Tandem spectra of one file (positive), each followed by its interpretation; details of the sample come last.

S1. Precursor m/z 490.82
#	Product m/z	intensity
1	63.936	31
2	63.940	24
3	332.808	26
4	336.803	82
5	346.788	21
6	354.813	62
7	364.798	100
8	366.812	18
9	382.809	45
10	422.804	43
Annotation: Reads as inorganic or metal-containing ion. Retention 10.7 min.

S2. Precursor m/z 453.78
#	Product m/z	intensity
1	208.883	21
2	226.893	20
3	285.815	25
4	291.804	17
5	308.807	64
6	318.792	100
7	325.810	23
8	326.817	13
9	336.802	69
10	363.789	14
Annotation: Reads as inorganic or metal-containing ion. Retention 10.7 min.

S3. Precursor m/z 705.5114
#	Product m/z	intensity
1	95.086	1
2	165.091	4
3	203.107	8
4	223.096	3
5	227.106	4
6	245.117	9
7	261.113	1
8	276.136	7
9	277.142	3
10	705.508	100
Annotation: Fragments with one fitting formula: 95.086 C7H11+. Formula: undetermined. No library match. Retention 10.7 min.

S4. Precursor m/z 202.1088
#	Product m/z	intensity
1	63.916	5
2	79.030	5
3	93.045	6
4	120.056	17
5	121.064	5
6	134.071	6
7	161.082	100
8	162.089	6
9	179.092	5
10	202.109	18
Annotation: Fragments with one fitting formula: 134.071 C7H8N3+, 120.056 C6H6N3+, 93.045 C5H5N2+, 79.030 C4H3N2+. Formula: undetermined. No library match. Retention 10.7 min.

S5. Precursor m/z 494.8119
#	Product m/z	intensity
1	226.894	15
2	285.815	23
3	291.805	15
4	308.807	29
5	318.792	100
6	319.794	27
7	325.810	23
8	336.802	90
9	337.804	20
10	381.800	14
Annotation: Reads as inorganic or metal-containing ion. Retention 10.7 min.

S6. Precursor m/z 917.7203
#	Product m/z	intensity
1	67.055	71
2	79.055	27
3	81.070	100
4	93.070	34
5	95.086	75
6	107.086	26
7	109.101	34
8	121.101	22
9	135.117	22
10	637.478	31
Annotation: Fragments with one fitting formula: 135.117 C10H15+, 121.101 C9H13+, 109.101 C8H13+, 107.086 C8H11+, 95.086 C7H11+, 93.070 C7H9+, 81.070 C6H9+, 79.055 C6H7+, 67.055 C5H7+. Formula: undetermined. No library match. Retention 10.7 min.

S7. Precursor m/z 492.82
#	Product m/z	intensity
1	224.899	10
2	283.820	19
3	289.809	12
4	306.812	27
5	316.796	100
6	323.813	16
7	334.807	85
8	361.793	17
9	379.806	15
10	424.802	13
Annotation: Reads as inorganic or metal-containing ion. Retention 10.7 min.

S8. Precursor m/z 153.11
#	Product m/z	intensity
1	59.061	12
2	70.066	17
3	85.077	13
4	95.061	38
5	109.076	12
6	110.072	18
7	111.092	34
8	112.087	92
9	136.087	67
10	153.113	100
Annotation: Fragments with one fitting formula: 85.077 C4H9N2+, 70.066 C4H8N+, 59.061 C2H7N2+. Often a marker: 70.066 (proline immonium); isomers are possible. Formula: undetermined. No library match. Retention 10.7 min.

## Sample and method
Organism or sample type: Euphorbiaceae
Instrument: Q-Exactive Plus
Preparation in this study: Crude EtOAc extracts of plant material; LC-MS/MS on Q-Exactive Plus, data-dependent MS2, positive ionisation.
Material: plant crude extract
Setting: New Caledonia
Method: Q-Exactive Plus, ddMS2, positive mode
Extract: ethyl acetate
Dataset: New Caledonian Euphorbiaceae part2
